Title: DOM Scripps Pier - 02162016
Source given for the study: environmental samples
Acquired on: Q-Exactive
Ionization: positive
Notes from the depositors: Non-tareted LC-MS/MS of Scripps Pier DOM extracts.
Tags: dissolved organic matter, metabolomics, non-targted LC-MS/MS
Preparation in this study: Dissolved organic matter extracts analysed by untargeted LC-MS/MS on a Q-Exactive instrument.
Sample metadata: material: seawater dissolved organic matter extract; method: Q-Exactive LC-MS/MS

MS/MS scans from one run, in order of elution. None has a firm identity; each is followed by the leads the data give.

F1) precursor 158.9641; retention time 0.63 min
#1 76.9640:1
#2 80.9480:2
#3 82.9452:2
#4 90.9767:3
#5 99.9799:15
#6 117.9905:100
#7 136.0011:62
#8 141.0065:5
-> Likely inorganic or metal-containing ion. This scan alone may not settle the call. Estimated probability 0.78.

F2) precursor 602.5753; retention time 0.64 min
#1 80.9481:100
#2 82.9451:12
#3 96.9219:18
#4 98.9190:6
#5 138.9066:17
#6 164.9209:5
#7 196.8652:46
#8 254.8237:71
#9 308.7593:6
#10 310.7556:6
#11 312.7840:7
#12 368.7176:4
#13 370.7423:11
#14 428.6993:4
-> Likely inorganic or metal-containing ion. Estimated probability 0.65.

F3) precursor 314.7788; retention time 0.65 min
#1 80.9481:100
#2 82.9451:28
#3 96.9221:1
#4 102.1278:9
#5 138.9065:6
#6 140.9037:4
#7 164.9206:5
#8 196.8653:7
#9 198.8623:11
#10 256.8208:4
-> Likely inorganic or metal-containing ion. Estimated probability 0.80.

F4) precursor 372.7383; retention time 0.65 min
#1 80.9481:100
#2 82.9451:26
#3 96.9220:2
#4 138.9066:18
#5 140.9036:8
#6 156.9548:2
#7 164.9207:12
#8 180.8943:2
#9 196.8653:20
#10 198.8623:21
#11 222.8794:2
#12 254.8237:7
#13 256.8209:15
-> Likely inorganic or metal-containing ion. Estimated probability 0.80.

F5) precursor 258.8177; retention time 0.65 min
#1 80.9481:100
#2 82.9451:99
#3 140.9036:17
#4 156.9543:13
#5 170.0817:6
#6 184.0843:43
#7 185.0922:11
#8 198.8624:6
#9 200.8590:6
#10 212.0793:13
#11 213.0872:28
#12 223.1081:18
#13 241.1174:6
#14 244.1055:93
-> Likely inorganic or metal-containing ion. This scan alone may not settle the call. Estimated probability 0.78.

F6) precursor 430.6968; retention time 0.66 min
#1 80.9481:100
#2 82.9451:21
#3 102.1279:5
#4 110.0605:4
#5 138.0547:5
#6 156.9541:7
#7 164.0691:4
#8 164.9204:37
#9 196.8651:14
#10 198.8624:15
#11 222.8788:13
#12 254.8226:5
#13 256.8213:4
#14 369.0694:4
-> Likely inorganic or metal-containing ion. Estimated probability 0.80.

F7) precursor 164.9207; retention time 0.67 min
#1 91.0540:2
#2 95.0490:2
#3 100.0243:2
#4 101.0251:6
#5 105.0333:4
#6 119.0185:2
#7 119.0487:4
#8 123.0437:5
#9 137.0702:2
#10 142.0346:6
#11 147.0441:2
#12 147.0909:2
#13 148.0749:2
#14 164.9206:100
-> Unassigned.

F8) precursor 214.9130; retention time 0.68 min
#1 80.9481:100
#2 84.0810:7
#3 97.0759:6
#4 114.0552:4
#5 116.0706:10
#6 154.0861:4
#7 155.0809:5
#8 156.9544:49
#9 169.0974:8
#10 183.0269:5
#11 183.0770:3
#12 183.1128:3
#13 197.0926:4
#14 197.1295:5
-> Likely inorganic or metal-containing ion. Estimated probability 0.80.

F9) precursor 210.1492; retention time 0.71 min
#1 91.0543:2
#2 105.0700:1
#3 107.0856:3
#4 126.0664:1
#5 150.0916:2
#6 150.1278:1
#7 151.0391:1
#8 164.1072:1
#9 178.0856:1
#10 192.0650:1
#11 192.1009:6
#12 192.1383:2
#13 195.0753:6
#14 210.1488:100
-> Best ion formula, uncertain: C12H20NO2+.

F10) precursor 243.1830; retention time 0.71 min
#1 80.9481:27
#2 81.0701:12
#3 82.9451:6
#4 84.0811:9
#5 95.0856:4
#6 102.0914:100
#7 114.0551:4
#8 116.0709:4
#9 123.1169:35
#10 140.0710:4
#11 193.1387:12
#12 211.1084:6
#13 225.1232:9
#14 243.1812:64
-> Small ions: 123.1169 C9H15+, 102.0914 C5H12NO+, 84.0811 C5H10N+, 81.0701 C6H9+.

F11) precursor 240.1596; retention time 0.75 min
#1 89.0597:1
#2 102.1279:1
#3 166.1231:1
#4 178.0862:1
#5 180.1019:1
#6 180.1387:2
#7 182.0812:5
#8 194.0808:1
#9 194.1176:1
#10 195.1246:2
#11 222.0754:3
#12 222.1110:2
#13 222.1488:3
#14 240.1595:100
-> Best ion formula, uncertain: C13H22NO3+. Estimated probability 0.88.
Peaks:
  102.1279 C6H16N+ (loss of C7H6O3)
  166.1231 C10H16NO+ (loss of C3H6O2)
  178.0862 C10H12NO2+ (loss of C3H10O)
  180.1019 C10H14NO2+ (loss of C3H8O)
  180.1387 C11H18NO+ (loss of C2H4O2)
  182.0812 C9H12NO3+ (loss of C4H10)
  194.1176 C11H16NO2+ (loss of C2H6O)
  222.1488 C13H20NO2+ (loss of H2O)
  240.1595 precursor

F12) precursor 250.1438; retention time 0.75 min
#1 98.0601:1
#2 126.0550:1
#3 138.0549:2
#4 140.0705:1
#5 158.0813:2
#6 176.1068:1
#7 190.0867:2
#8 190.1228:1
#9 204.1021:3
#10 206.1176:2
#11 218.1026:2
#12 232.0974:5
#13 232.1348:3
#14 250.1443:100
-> Composition C14H20NO3+; not identified further. Estimated probability 0.99.
Peaks:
  98.0601 C5H8NO+ (loss of C9H12O2)
  126.0550 C6H8NO2+ (loss of C8H12O)
  138.0549 C7H8NO2+ (loss of C7H12O)
  140.0705 C7H10NO2+ (loss of C7H10O)
  158.0813 C7H12NO3+ (loss of C7H8)
  176.1068 C11H14NO+ (loss of C3H6O2)
  190.0867 C11H12NO2+ (loss of C3H8O)
  190.1228 C12H16NO+ (loss of C2H4O2)
  204.1021 C12H14NO2+ (loss of C2H6O)
  206.1176 C12H16NO2+ (loss of C2H4O)
  250.1443 precursor

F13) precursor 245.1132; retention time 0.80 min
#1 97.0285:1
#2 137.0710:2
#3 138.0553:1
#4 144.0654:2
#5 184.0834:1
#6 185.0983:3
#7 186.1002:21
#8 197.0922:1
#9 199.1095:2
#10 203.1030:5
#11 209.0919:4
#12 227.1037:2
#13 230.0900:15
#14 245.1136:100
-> Likely palythine, COC1C(=N)CC(O)(CO)CC1=NCC(=O)O (C10H16N2O5, [M+H]+). Estimated probability 0.83.
Peaks:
  97.0285 C5H5O2+ (loss of C5H12N2O3)
  137.0710 C7H9N2O+ (loss of C3H8O4)
  138.0553 C7H8NO2+ (loss of C3H9NO3)
  144.0654 C6H10NO3+ (loss of C4H7NO2)
  197.0922 C9H13N2O3+ (loss of CH4O2)
  203.1030 C8H15N2O4+ (loss of C2H2O)
  209.0919 C10H13N2O3+ (loss of 2 H2O)
  227.1037 C10H15N2O4+ (loss of H2O)
  230.0900 C9H14N2O5+•
  245.1136 precursor
Possible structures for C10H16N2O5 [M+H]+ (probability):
  palythine, COC1C(=N)CC(O)(CO)CC1=NCC(=O)O, p=0.83
  none of these, p=0.17

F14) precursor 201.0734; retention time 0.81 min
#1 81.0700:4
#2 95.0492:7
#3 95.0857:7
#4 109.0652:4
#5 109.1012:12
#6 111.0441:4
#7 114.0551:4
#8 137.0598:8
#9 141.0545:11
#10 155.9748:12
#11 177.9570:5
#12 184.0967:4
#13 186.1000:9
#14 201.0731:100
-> Best ion formula, uncertain: C7H14NaO5+. This scan alone may not settle the call.

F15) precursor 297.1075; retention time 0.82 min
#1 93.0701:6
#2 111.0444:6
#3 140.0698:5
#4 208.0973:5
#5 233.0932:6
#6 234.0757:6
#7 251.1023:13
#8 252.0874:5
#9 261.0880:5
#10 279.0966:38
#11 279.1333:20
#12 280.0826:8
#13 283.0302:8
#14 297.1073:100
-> Best ion formula, uncertain: C13H17N2O6+. This scan alone may not settle the call. Estimated probability 0.85.
Peaks:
  93.0701 C7H9+
  111.0444 C6H7O2+ (loss of C7H10N2O4)
  140.0698 C7H10NO2+ (loss of C6H7NO4)
  208.0973 C11H14NO3+ (loss of C2H3NO3)
  233.0932 C12H13N2O3+ (loss of CH2O2 + H2O)
  234.0757 C12H12NO4+ (loss of CH5NO2)
  251.1023 C12H15N2O4+ (loss of CH2O2)
  252.0874 C12H14NO5+ (loss of CH3NO)
  261.0880 C13H13N2O4+ (loss of 2 H2O)
  280.0826 C13H14NO6+ (loss of NH3)
  297.1073 precursor
Possible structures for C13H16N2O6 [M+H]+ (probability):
  O=C(O)CCCN=CC=C1C=C(C(=O)O)NC(C(=O)O)C1, p=0.10
  O=C(O)CCC(N=CC=C1C=C(C(=O)O)NCC1)C(=O)O, p=0.03
  Cc1ncc(CO)c(C=NC(CCC(=O)O)C(=O)O)c1O, p=0.03
  none of these, p=0.84

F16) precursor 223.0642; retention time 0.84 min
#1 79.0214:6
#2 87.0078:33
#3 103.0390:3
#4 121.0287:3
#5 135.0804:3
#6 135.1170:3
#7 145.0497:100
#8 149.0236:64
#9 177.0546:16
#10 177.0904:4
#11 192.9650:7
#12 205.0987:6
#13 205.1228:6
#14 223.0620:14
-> Small ions: 145.0497 C6H9O4+, 87.0078 C3H3O3+.

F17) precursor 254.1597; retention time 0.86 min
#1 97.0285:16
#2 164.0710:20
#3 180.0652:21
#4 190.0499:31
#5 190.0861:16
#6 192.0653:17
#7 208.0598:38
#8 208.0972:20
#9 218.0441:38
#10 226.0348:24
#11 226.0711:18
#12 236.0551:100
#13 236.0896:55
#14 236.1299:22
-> Unknown.

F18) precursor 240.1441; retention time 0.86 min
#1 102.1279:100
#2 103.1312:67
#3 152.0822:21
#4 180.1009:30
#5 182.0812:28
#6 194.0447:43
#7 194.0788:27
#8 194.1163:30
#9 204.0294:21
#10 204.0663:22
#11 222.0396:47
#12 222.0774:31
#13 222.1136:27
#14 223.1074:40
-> Composition C9H22NO6+; not identified further. This scan alone may not settle the call.

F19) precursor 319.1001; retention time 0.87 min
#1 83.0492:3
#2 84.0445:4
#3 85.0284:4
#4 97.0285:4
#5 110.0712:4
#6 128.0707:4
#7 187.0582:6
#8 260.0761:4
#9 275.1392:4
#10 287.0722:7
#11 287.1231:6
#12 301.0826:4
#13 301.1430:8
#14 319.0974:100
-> Neutral losses: C5H8O4 to 187.0582. Small ions: 128.0707 C6H10NO2+, 110.0712 C5H8N3+, 97.0285 C5H5O2+, 85.0284 C4H5O2+, 84.0445 C4H6NO+, 83.0492 C5H7O+.

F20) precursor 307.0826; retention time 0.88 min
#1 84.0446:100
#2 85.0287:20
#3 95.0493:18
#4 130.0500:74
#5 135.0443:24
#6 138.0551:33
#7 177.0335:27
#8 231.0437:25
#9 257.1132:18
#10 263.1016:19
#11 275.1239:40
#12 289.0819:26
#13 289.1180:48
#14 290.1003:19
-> Small ions: 138.0551 C7H8NO2+, 95.0493 C6H7O+, 85.0287 C4H5O2+, 84.0446 C4H6NO+.

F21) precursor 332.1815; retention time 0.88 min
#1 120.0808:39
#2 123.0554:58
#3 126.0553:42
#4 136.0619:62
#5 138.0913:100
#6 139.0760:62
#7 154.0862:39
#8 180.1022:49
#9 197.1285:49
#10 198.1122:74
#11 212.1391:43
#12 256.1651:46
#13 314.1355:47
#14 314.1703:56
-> Neutral losses: H2O to 314.1703. Candidate ion formulas, none certain: C14H26N3O6+ 0.89. If right, neutral C14H25N3O6, [M+H]+. Assuming C14H26N3O6+: fragment formulas: 314.1703 C14H24N3O5+, 256.1651 C12H22N3O3+, 212.1391 C10H18N3O2+, 198.1122 C10H16NO3+, 197.1285 C10H17N2O2+, 180.1022 C10H14NO2+, 154.0862 C8H12NO2+, 139.0760 C8H11O2+, 138.0913 C8H12NO+, 126.0553 C6H8NO2+, 123.0554 C6H7N2O+, 120.0808 C8H10N+.

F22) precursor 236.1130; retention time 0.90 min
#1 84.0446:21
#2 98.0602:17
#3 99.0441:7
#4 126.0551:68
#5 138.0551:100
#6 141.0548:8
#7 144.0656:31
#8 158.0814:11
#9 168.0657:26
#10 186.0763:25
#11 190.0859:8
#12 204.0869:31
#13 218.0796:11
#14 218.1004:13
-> [M+H]+ of C9H17NO6; probably Methyl 2-acetamido-2-deoxy-glucopyranoside, COC1OC(CO)C(O)C(O)C1NC(C)=O or a near isomer. Likely class: Organooxygen compounds. Estimated probability 0.77.
Peaks:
  84.0446 C4H6NO+ (loss of C5H12O5)
  98.0602 C5H8NO+ (loss of C4H10O5)
  99.0441 C5H7O2+ (loss of C4H11NO4)
  126.0551 C6H8NO2+ (loss of C3H10O4)
  138.0551 C7H8NO2+ (loss of C2H10O4)
  141.0548 C7H9O3+ (loss of C2H9NO3)
  144.0656 C6H10NO3+ (loss of C3H8O3)
  158.0814 C7H12NO3+ (loss of C2H6O3)
  168.0657 C8H10NO3+ (loss of CH8O3)
  186.0763 C8H12NO4+ (loss of CH6O2)
  204.0869 C8H14NO5+ (loss of CH4O)

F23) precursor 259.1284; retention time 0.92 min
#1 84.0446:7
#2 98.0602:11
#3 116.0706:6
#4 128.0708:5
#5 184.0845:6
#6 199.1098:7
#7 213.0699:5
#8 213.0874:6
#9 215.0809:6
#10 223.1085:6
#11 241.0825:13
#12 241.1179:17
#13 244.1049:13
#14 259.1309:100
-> Neutral losses: H2O to 241.1179, 2 H2O to 223.1085, C2H6O to 213.0874. Small ions: 128.0708 C6H10NO2+, 116.0706 C5H10NO2+, 98.0602 C5H8NO+, 84.0446 C4H6NO+.

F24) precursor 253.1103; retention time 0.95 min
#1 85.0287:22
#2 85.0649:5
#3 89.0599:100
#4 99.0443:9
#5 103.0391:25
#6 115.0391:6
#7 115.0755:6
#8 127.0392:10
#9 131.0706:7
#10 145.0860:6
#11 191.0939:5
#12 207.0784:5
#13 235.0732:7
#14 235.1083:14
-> Small ions: 145.0860 C7H13O3+, 131.0706 C6H11O3+, 115.0755 C6H11O2+, 103.0391 C4H7O3+, 89.0599 C4H9O2+.

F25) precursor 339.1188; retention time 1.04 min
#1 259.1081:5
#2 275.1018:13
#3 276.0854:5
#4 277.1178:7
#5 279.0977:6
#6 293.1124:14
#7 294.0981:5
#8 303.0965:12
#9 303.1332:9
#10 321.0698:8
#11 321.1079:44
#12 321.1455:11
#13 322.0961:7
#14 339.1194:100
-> C15H19N2O7+; most likely C15H18N2O7 as [M+H]+. No structure assigned.

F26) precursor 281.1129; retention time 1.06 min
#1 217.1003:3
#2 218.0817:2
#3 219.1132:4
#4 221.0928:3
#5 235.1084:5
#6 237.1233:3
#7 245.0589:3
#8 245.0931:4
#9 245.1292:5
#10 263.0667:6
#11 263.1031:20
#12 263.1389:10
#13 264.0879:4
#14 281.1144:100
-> Best ion formula, uncertain: C13H17N2O5+. This scan alone may not settle the call. Estimated probability 0.73.
Peaks:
  218.0817 C12H12NO3+ (loss of CH5NO2)
  219.1132 C12H15N2O2+ (loss of CH2O3)
  221.0928 C11H13N2O3+ (loss of C2H4O2)
  235.1084 C12H15N2O3+ (loss of CH2O2)
  237.1233 C12H17N2O3+ (loss of CO2)
  245.0931 C13H13N2O3+ (loss of 2 H2O)
  263.1031 C13H15N2O4+ (loss of H2O)
  264.0879 C13H14NO5+ (loss of NH3)
  281.1144 precursor

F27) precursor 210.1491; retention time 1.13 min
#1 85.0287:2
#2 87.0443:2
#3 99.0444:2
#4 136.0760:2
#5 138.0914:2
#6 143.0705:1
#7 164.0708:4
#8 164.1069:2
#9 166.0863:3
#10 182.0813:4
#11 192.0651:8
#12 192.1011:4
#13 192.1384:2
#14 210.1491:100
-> Composition C12H20NO2+; not identified further. This ion alone may not settle the call.

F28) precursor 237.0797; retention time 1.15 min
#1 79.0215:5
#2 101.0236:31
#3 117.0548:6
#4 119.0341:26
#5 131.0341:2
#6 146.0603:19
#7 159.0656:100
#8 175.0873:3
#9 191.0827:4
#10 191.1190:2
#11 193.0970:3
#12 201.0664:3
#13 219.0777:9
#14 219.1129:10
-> Small ions: 159.0656 C7H11O4+, 119.0341 C4H7O4+, 117.0548 C5H9O3+, 101.0236 C4H5O3+. Candidate ion formulas, none certain: C9H17O5S+ 0.29.

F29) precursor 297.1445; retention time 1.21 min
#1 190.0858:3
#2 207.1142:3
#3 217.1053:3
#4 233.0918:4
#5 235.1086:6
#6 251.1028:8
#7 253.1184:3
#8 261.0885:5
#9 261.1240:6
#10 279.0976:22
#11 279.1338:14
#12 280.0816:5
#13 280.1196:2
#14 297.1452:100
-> Best ion formula, uncertain: C14H21N2O5+. This ion alone may not settle the call. Estimated probability 0.67.
Peaks:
  190.0858 C11H12NO2+ (loss of C3H9NO3)
  233.0918 C12H13N2O3+ (loss of C2H8O2)
  235.1086 C12H15N2O3+ (loss of C2H6O2)
  251.1028 C12H15N2O4+ (loss of C2H6O)
  253.1184 C12H17N2O4+ (loss of C2H4O)
  261.1240 C14H17N2O3+ (loss of 2 H2O)
  279.1338 C14H19N2O4+ (loss of H2O)
  297.1452 precursor
